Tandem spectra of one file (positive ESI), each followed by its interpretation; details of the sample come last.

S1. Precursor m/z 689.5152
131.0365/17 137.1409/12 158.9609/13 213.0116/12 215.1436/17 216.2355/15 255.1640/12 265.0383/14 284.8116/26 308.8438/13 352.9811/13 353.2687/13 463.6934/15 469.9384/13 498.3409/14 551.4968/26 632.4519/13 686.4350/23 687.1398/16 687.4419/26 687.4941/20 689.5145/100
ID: Best ion formula, uncertain: C38H74O8P+. A better scan would help confirm this. Much of the strong signal is not assigned to this ion. tR 600 s.

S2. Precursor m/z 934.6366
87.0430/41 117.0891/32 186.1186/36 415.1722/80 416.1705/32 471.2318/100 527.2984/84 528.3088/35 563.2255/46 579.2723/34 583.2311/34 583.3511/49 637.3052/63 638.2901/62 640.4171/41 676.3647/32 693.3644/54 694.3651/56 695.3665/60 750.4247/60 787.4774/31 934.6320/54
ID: Best ion formula, uncertain: C56H88NO10+. Another ion of the same compound would help confirm this. tR 609 s.
Peak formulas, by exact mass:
  934.6320: precursor
  750.4247: C43H60NO10+
  693.3644: C40H53O10+
  640.4171: C38H58NO7+
  638.2901: C35H44NO10+
  528.3088: C34H42NO4+
  527.2984: C31H43O7+
  471.2318: C34H31O2+
  416.1705: C22H26NO7+
  415.1722: C23H27O7+
  87.0430: C4H7O2+

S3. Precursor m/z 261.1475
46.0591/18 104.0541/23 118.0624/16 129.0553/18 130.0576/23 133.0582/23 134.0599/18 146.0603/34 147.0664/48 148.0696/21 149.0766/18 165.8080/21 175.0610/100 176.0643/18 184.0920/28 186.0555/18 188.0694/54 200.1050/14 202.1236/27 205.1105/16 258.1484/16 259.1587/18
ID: Best ion formula, uncertain: C16H21O3+. A better scan would help confirm this. Much of the strong signal is not assigned to this ion. tR 590 s.

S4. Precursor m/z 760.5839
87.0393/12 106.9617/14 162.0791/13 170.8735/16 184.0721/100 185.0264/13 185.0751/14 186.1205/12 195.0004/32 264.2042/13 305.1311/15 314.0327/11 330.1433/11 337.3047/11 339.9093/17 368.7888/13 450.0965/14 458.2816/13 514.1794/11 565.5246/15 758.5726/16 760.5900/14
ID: Composition C42H83NO8P+; not identified further. tR 519 s.

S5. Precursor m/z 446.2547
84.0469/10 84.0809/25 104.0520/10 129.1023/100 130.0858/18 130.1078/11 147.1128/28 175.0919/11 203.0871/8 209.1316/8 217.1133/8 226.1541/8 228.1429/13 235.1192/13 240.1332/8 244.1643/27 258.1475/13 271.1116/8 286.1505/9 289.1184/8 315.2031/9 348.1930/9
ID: Small ions: 84.0809 C5H10N+. No confident formula. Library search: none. tR 26 s.

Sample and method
Source given for the study: Homo sapiens
Acquired on: maXis
Preparation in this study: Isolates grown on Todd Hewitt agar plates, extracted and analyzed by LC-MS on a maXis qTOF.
Material: clinical isolate from cystic fibrosis patient
Medium: Todd Hewitt agar
Project: CF Strains Todd Hewitt Agar
MassIVE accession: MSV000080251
